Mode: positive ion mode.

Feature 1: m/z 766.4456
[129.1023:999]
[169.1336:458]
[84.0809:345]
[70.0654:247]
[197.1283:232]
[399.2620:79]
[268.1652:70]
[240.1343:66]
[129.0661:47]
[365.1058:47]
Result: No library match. Formula: undetermined. Small ions: 169.1336 C9H17N2O+, 129.1023 C6H13N2O+, 84.0809 C5H10N+, 70.0654 C4H8N+. It comes off at 163 s.

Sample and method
MS platform: Q Exactive
Preparation in this study: Methanol extraction of cultures; C18 reversed-phase UHPLC, Thermo Q Exactive, positive polarity data-dependent LC-MS/MS.
Run type: medium control
Dataset: Cheese culture extracts 20190516
